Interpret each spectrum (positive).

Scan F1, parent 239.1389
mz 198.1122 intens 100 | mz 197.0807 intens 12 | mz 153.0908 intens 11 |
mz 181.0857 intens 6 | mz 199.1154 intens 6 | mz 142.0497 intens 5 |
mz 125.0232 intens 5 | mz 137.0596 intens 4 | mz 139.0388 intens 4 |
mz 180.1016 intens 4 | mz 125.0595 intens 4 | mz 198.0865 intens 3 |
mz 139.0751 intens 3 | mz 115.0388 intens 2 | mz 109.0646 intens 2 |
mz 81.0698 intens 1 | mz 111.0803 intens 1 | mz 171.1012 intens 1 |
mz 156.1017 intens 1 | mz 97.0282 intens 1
Best ion formula, uncertain: C12H19N2O3+. Observed at 536 s.
Assigned peaks: 198.1122: C10H16NO3+ (loss of C2H3N); 181.0857: C10H13O3+ (loss of C2H6N2); 153.0908: C9H13O2+ (loss of C3H6N2O); 142.0497: C6H8NO3+ (loss of C6H11N); 137.0596: C8H9O2+; 125.0232: C6H5O3+

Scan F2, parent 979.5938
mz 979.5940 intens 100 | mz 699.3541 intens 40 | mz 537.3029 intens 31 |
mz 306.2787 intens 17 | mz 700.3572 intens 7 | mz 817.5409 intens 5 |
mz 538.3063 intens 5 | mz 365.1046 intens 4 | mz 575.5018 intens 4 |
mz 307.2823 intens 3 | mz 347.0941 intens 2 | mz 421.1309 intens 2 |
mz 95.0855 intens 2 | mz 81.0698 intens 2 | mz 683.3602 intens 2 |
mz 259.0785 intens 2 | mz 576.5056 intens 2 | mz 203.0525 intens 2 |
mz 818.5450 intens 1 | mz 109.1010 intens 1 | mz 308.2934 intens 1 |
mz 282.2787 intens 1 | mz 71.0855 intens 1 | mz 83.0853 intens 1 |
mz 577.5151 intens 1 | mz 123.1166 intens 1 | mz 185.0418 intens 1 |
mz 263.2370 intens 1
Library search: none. Formula: undetermined. Precursor loses C6H10O5 to 817.5409. By mass alone: 95.0855 C7H11+, 81.0698 C6H9+. Observed at 537 s.

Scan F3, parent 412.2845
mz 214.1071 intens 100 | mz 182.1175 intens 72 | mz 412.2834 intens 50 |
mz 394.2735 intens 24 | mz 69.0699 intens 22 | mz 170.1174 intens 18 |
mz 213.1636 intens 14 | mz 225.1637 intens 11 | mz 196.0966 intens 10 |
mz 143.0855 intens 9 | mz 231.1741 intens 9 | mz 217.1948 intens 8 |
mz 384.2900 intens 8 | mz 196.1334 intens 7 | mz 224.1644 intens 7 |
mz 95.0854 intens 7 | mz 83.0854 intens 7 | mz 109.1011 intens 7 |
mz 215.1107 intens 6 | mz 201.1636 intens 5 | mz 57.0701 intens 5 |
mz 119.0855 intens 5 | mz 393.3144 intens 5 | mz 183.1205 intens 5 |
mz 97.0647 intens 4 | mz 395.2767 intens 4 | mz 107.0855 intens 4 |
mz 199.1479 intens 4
The ion is C26H38NO3+. Class: Prenol lipids. Observed at 539 s.
Assigned peaks: 412.2834: precursor; 394.2735: C26H36NO2+ (loss of H2O); 384.2900: C25H38NO2+ (loss of CO); 231.1741: C16H23O+; 225.1637: C17H21+; 224.1644: C13H22NO2+; 217.1948: C16H25+; 213.1636: C16H21+; 201.1636: C15H21+; 199.1479: C15H19+; 196.1334: C11H18NO2+; 196.0966: C10H14NO3+; 182.1175: C10H16NO2+; 170.1174: C9H16NO2+; 143.0855: C11H11+; 119.0855: C9H11+; 109.1011: C8H13+; 107.0855: C8H11+; 97.0647: C6H9O+; 95.0854: C7H11+; 83.0854: C6H11+; 69.0699: C5H9+; 57.0701: C4H9+

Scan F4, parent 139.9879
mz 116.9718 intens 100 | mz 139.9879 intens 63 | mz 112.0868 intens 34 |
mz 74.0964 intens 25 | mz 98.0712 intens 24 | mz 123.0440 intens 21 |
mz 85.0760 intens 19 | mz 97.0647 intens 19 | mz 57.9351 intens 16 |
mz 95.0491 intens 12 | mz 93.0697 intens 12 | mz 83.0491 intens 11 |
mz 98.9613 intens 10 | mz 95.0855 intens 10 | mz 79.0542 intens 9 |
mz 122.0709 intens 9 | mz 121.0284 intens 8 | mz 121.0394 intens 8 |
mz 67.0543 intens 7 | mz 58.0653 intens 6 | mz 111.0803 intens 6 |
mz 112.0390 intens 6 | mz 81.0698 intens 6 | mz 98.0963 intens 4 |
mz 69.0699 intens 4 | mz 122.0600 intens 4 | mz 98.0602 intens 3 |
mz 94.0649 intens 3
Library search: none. Formula: undetermined. Observed at 541 s.

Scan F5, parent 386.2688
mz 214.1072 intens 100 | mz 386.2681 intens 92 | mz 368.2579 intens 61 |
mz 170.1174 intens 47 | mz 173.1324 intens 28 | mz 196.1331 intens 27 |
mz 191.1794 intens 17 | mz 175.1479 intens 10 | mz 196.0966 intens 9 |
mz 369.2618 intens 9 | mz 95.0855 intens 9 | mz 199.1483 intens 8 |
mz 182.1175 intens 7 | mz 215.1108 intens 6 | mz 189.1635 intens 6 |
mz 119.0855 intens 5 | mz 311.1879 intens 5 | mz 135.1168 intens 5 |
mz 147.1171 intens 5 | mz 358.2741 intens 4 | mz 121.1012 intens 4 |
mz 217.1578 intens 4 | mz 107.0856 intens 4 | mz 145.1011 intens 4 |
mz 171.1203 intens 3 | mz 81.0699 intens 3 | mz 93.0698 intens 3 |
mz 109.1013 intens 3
Ion C24H36NO3+, likely [M+H]+ of C24H35NO3; structure open. Observed at 552 s.
Assigned peaks: 386.2681: precursor; 368.2579: C24H34NO2+ (loss of H2O); 358.2741: C23H36NO2+ (loss of CO); 199.1483: C15H19+; 196.1331: C11H18NO2+; 196.0966: C10H14NO3+; 191.1794: C14H23+; 189.1635: C14H21+; 182.1175: C10H16NO2+; 175.1479: C13H19+; 173.1324: C13H17+; 170.1174: C9H16NO2+; 147.1171: C11H15+; 135.1168: C10H15+; 121.1012: C9H13+; 119.0855: C9H11+; 95.0855: C7H11+

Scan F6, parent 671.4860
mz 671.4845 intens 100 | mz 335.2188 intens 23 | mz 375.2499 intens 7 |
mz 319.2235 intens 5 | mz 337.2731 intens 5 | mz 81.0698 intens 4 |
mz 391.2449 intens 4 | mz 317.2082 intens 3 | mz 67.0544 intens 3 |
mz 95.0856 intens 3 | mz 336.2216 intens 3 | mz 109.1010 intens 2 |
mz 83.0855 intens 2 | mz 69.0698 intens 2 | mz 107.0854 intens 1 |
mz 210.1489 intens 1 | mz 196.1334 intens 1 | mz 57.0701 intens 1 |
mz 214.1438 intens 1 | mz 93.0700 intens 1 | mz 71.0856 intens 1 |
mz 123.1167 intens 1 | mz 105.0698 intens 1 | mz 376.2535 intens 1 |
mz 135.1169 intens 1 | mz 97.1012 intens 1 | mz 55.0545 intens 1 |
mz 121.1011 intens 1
Best ion formula, uncertain: C39H68NaO7+. Observed at 552 s.
Assigned peaks: 671.4845: precursor; 391.2449: C21H36NaO5+; 375.2499: C21H36NaO4+; 337.2731: C21H37O3+; 335.2188: C18H32NaO4+; 319.2235: C18H32NaO3+; 317.2082: C18H30NaO3+; 135.1169: C10H15+; 123.1167: C9H15+; 109.1010: C8H13+; 107.0854: C8H11+; 105.0698: C8H9+; 97.1012: C7H13+; 95.0856: C7H11+; 93.0700: C7H9+; 83.0855: C6H11+; 81.0698: C6H9+; 71.0856: C5H11+; 69.0698: C5H9+; 67.0544: C5H7+; 57.0701: C4H9+

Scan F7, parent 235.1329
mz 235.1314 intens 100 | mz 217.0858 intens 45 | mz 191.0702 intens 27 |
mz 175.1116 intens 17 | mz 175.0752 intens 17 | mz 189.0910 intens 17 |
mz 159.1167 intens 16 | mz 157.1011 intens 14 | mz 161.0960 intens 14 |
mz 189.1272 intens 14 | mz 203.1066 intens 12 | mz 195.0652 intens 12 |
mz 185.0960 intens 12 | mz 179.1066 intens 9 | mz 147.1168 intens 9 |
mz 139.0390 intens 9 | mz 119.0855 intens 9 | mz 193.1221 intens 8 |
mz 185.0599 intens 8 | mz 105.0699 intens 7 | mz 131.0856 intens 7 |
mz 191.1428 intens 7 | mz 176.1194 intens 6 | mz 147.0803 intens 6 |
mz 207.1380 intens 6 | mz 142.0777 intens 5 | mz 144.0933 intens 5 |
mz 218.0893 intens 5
Best ion formula, uncertain: C14H19O3+. Observed at 556 s.
Assigned peaks: 235.1314: precursor; 207.1380: C13H19O2+ (loss of CO); 203.1066: C13H15O2+ (loss of CH4O); 193.1221: C12H17O2+ (loss of C2H2O); 191.1428: C13H19O+ (loss of CO2); 191.0702: C11H11O3+ (loss of C3H8); 189.1272: C13H17O+ (loss of CH2O2); 189.0910: C12H13O2+ (loss of C2H6O); 185.0960: C13H13O+ (loss of CH6O2); 179.1066: C11H15O2+ (loss of C3H4O); 176.1194: C12H16O+•; 175.1116: C12H15O+ (loss of C2H4O2); 175.0752: C11H11O2+ (loss of C3H8O); 161.0960: C11H13O+ (loss of C3H6O2); 159.1167: C12H15+ (loss of C2H4O3); 157.1011: C12H13+ (loss of C2H6O3); 147.1168: C11H15+ (loss of C3H4O3); 147.0803: C10H11O+ (loss of C4H8O2); 144.0933: C11H12+•; 142.0777: C11H10+•; 139.0390: C7H7O3+ (loss of C7H12); 131.0856: C10H11+; 119.0855: C9H11+; 105.0699: C8H9+
Ranked candidates for C14H18O3 [M+H]+: CC1=CC2C(C(C)C)CC1C1C(=O)OC(=O)C21, p=14%; COC(=O)C1=C2CCCCC2(C)C(C)=CC1=O, p=5%; not listed, p=81%

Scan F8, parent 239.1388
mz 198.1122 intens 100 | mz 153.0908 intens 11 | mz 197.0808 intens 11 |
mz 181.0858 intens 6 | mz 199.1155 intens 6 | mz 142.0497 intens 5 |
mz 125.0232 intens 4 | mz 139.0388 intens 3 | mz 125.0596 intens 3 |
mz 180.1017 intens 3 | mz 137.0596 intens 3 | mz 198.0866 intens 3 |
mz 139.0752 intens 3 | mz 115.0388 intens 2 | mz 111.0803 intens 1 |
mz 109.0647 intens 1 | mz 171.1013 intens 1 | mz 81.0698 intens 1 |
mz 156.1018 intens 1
Best ion formula, uncertain: C12H19N2O3+. Observed at 558 s.
Assigned peaks: 198.1122: C10H16NO3+ (loss of C2H3N); 181.0858: C10H13O3+ (loss of C2H6N2); 153.0908: C9H13O2+ (loss of C3H6N2O); 142.0497: C6H8NO3+ (loss of C6H11N); 125.0232: C6H5O3+

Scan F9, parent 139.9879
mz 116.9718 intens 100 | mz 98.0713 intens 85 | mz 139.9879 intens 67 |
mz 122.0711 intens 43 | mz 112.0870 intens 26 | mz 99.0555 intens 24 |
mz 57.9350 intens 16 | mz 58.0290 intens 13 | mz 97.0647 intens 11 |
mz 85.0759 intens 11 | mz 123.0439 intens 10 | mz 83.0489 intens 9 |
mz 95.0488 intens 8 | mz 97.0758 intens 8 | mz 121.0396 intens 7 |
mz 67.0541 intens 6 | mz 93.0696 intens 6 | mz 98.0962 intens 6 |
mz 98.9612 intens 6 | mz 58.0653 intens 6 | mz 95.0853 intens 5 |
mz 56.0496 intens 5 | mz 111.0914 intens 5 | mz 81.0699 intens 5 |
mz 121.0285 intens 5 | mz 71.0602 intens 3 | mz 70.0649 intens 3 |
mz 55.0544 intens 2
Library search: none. Formula: undetermined. Observed at 562 s.

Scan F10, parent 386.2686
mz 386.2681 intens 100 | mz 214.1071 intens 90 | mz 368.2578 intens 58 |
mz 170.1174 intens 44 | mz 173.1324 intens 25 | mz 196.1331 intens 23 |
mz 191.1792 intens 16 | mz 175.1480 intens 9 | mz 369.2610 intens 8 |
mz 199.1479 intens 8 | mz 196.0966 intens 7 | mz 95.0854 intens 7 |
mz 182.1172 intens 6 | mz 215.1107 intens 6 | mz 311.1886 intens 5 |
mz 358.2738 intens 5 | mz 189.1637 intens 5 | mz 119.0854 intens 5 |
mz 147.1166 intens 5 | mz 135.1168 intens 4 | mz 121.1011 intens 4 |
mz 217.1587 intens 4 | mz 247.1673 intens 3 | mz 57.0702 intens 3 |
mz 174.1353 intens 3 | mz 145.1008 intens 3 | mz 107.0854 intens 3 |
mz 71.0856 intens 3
Ion C24H36NO3+, likely [M+H]+ of C24H35NO3; structure open. Observed at 563 s.
Assigned peaks: 386.2681: precursor; 368.2578: C24H34NO2+ (loss of H2O); 358.2738: C23H36NO2+ (loss of CO); 217.1587: C15H21O+; 199.1479: C15H19+; 196.1331: C11H18NO2+; 196.0966: C10H14NO3+; 191.1792: C14H23+; 189.1637: C14H21+; 182.1172: C10H16NO2+; 175.1480: C13H19+; 173.1324: C13H17+; 170.1174: C9H16NO2+; 147.1166: C11H15+; 135.1168: C10H15+; 121.1011: C9H13+; 119.0854: C9H11+; 95.0854: C7H11+

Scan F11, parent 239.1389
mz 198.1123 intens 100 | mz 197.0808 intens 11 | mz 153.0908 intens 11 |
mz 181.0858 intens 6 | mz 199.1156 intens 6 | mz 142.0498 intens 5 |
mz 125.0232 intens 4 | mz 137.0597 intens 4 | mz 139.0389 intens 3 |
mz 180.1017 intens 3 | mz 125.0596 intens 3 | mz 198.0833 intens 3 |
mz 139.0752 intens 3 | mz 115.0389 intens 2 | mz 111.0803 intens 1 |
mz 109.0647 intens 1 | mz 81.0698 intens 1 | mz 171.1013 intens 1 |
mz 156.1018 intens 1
Best ion formula, uncertain: C12H19N2O3+. Observed at 568 s.
Assigned peaks: 198.1123: C10H16NO3+ (loss of C2H3N); 181.0858: C10H13O3+ (loss of C2H6N2); 153.0908: C9H13O2+ (loss of C3H6N2O); 142.0498: C6H8NO3+ (loss of C6H11N); 125.0232: C6H5O3+

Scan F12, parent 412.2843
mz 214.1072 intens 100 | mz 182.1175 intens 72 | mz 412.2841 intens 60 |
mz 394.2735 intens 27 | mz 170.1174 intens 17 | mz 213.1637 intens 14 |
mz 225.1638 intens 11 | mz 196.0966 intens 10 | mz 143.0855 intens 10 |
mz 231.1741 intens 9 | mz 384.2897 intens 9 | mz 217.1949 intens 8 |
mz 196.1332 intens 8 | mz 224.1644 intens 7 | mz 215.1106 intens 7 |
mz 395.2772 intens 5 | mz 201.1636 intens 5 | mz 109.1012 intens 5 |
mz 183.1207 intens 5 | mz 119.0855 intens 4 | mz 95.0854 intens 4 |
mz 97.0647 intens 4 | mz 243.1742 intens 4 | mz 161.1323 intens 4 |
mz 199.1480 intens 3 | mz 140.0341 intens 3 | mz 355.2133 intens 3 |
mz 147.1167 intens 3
The ion is C26H38NO3+. Class: Prenol lipids. Observed at 571 s.
Assigned peaks: 412.2841: precursor; 394.2735: C26H36NO2+ (loss of H2O); 384.2897: C25H38NO2+ (loss of CO); 243.1742: C17H23O+; 231.1741: C16H23O+; 225.1638: C17H21+; 224.1644: C13H22NO2+; 217.1949: C16H25+; 213.1637: C16H21+; 201.1636: C15H21+; 196.1332: C11H18NO2+; 196.0966: C10H14NO3+; 182.1175: C10H16NO2+; 170.1174: C9H16NO2+; 143.0855: C11H11+; 119.0855: C9H11+; 109.1012: C8H13+; 97.0647: C6H9O+; 95.0854: C7H11+

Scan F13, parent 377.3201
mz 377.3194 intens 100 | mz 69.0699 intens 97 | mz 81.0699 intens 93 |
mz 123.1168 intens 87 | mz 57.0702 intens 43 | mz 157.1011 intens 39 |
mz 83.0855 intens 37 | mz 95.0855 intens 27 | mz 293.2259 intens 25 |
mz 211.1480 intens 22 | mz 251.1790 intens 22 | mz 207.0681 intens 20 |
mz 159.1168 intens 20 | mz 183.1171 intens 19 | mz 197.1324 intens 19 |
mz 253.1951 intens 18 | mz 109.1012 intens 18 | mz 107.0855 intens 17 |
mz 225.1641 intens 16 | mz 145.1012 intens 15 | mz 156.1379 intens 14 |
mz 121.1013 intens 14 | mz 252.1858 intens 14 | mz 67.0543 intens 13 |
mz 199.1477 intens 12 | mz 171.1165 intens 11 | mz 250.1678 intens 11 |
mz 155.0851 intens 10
Ion C28H41+, likely [M+H-2H2O]+ of C28H44O2; structure open. Observed at 574 s.
Assigned peaks: 377.3194: precursor; 293.2259: C22H29+ (loss of C6H12); 253.1951: C19H25+; 251.1790: C19H23+; 225.1641: C17H21+; 211.1480: C16H19+; 199.1477: C15H19+; 197.1324: C15H17+; 183.1171: C14H15+; 171.1165: C13H15+; 159.1168: C12H15+; 157.1011: C12H13+; 155.0851: C12H11+; 145.1012: C11H13+; 123.1168: C9H15+; 121.1013: C9H13+; 109.1012: C8H13+; 107.0855: C8H11+; 95.0855: C7H11+; 83.0855: C6H11+; 81.0699: C6H9+; 69.0699: C5H9+; 67.0543: C5H7+; 57.0702: C4H9+
Ranked candidates for C28H44O2 [M+H-2H2O]+: 5,6-Epoxyergosterol, CC(C)C(C)C=CC(C)C1CCC2C3=CC4OC45CC(O)CCC5(C)C3CCC21C, p=20%; CC(C)C(C)C=CC(C)C1CCC2C3=CCC4(O)CC(O)CCC4(C)C3=CCC21C (in silico), p=4%; CC(C)C(C)C=CC(C)C1CCC2C3=CC(O)C4=CC(O)CCC4(C)C3CCC21C (in silico), p=4%; not listed, p=72%

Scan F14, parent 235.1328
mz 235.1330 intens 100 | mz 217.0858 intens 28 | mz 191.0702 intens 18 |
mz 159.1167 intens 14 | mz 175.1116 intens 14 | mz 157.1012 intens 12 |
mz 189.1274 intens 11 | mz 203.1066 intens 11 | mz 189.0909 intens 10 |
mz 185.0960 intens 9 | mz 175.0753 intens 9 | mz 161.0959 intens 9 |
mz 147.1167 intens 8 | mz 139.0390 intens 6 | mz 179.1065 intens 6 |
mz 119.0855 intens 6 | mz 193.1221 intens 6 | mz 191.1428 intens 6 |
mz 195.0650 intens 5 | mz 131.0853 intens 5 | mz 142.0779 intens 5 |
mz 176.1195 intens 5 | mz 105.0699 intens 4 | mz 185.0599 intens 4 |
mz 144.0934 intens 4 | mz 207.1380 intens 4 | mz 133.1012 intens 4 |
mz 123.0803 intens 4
Ion C14H19O3+, likely [M+H]+ of C14H18O3; structure open. Observed at 578 s.
Assigned peaks: 235.1330: precursor; 207.1380: C13H19O2+ (loss of CO); 203.1066: C13H15O2+ (loss of CH4O); 193.1221: C12H17O2+ (loss of C2H2O); 191.1428: C13H19O+ (loss of CO2); 191.0702: C11H11O3+ (loss of C3H8); 189.1274: C13H17O+ (loss of CH2O2); 189.0909: C12H13O2+ (loss of C2H6O); 185.0960: C13H13O+ (loss of CH6O2); 179.1065: C11H15O2+ (loss of C3H4O); 176.1195: C12H16O+•; 175.1116: C12H15O+ (loss of C2H4O2); 175.0753: C11H11O2+ (loss of C3H8O); 161.0959: C11H13O+ (loss of C3H6O2); 159.1167: C12H15+ (loss of C2H4O3); 157.1012: C12H13+ (loss of C2H6O3); 147.1167: C11H15+ (loss of C3H4O3); 144.0934: C11H12+•; 142.0779: C11H10+•; 139.0390: C7H7O3+ (loss of C7H12); 133.1012: C10H13+; 131.0853: C10H11+; 123.0803: C8H11O+; 119.0855: C9H11+; 105.0699: C8H9+
Ranked candidates for C14H18O3 [M+H]+: Phomenin B, CC=C(C)C=C(C)c1cc(OC)c(C)c(=O)o1, p=28%; CC=C(C)C=C(C)c1oc(=O)cc(OC)c1C, p=14%; CCC=C(C)C=Cc1cc(OC)c(C)c(=O)o1, p=4%; not listed, p=54%

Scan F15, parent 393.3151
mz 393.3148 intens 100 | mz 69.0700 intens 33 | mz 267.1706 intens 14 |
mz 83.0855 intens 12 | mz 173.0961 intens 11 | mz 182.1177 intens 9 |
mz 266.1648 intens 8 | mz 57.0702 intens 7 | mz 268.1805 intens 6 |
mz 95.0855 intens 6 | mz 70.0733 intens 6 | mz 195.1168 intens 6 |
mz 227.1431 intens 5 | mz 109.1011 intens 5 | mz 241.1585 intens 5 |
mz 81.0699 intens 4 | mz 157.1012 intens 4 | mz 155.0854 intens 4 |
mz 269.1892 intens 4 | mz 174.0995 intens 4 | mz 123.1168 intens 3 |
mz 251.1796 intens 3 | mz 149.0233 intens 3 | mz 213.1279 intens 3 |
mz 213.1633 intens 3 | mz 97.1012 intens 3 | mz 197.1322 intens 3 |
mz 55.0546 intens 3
Tentatively Ergosta-4,6,8(14),22-tetraen-3-one, CC(C)C(C)C=CC(C)C1CCC2=C3C=CC4=CC(=O)CCC4(C)C3CCC21C (C28H40O, [M+H]+). Observed at 578 s.
Assigned peaks: 393.3148: precursor; 269.1892: C19H25O+; 251.1796: C19H23+; 241.1585: C17H21O+; 227.1431: C16H19O+; 213.1633: C16H21+; 213.1279: C15H17O+; 197.1322: C15H17+; 195.1168: C15H15+; 173.0961: C12H13O+; 157.1012: C12H13+; 155.0854: C12H11+; 123.1168: C9H15+; 109.1011: C8H13+; 97.1012: C7H13+; 95.0855: C7H11+; 83.0855: C6H11+; 81.0699: C6H9+; 69.0700: C5H9+; 57.0702: C4H9+; 55.0546: C4H7+
Ranked candidates for C28H40O [M+H]+: Ergosta-4,6,8(14),22-tetraen-3-one, CC(C)C(C)C=CC(C)C1CCC2=C3C=CC4=CC(=O)CCC4(C)C3CCC21C, p=61%; not listed, p=39%

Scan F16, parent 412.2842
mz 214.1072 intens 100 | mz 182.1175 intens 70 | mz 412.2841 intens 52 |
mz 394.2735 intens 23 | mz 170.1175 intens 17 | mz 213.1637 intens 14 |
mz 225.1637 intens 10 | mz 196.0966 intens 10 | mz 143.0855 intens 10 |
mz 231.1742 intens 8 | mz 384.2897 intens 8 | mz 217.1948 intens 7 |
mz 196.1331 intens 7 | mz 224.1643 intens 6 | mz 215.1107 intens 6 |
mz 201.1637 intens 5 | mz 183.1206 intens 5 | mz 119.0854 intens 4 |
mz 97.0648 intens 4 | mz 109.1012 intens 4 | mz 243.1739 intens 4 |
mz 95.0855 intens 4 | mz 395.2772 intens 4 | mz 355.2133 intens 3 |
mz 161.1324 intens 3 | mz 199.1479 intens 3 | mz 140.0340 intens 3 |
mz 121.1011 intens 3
The ion is C26H38NO3+. Class: Prenol lipids. Observed at 582 s.
Assigned peaks: 412.2841: precursor; 394.2735: C26H36NO2+ (loss of H2O); 384.2897: C25H38NO2+ (loss of CO); 243.1739: C17H23O+; 231.1742: C16H23O+; 225.1637: C17H21+; 224.1643: C13H22NO2+; 217.1948: C16H25+; 213.1637: C16H21+; 201.1637: C15H21+; 196.1331: C11H18NO2+; 196.0966: C10H14NO3+; 182.1175: C10H16NO2+; 170.1175: C9H16NO2+; 143.0855: C11H11+; 119.0854: C9H11+; 109.1012: C8H13+; 97.0648: C6H9O+; 95.0855: C7H11+

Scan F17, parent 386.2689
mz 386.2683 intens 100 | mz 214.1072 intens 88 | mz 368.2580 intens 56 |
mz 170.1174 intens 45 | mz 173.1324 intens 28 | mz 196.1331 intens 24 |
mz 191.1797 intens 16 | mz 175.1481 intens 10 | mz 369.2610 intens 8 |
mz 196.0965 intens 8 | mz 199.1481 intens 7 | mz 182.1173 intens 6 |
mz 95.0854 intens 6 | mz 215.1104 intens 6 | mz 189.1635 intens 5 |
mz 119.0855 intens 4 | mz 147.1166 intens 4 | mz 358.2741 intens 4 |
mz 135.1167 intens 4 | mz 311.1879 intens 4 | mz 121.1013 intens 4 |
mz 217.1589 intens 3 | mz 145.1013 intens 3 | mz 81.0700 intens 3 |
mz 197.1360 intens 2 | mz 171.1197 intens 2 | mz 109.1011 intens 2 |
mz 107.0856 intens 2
Ion C24H36NO3+, likely [M+H]+ of C24H35NO3; structure open. Observed at 584 s.
Assigned peaks: 386.2683: precursor; 368.2580: C24H34NO2+ (loss of H2O); 358.2741: C23H36NO2+ (loss of CO); 199.1481: C15H19+; 196.1331: C11H18NO2+; 196.0965: C10H14NO3+; 191.1797: C14H23+; 189.1635: C14H21+; 182.1173: C10H16NO2+; 175.1481: C13H19+; 173.1324: C13H17+; 170.1174: C9H16NO2+; 147.1166: C11H15+; 135.1167: C10H15+; 121.1013: C9H13+; 119.0855: C9H11+; 95.0854: C7H11+

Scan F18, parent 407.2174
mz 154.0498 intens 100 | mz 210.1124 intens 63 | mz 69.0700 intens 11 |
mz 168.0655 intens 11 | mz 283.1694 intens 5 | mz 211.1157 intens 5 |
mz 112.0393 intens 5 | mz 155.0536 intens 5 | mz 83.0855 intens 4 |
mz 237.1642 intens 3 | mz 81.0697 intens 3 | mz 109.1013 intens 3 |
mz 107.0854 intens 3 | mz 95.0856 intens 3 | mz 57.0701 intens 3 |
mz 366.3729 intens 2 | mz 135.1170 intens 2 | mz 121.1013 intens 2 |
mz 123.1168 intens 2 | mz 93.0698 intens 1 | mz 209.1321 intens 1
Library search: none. Tentative formulas, best first: C21H31N2O6+ (score 0.62, explains 89%). If right, neutral C21H30N2O6, [M+H]+. If C21H31N2O6+: fragment formulas: 283.1694 C19H23O2+, 210.1124 C11H16NO3+, 168.0655 C8H10NO3+, 154.0498 C7H8NO3+, 112.0393 C5H6NO2+, 69.0700 C5H9+. Observed at 587 s.

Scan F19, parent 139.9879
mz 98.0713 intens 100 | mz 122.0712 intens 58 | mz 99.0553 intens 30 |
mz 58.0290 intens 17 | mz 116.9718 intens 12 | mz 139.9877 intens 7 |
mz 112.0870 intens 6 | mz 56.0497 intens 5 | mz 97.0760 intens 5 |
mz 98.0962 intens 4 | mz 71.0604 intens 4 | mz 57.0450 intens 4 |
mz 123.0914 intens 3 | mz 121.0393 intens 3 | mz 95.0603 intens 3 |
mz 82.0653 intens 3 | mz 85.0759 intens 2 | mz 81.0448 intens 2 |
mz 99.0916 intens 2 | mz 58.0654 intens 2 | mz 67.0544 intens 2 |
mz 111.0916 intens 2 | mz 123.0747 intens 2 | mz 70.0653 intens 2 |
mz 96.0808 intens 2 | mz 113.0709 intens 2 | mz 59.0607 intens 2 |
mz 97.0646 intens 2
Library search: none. Formula: undetermined. Observed at 588 s.

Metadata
Sample origin: Alternaria
MS platform: Q Exactive
Time: 3 weeks
Extract: ethyl acetate
Material: fungal culture extract
Method: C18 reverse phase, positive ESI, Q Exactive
Title: Chemical and Genetic Fungal Diversity
Keywords: LCMS, ALTERNARIA
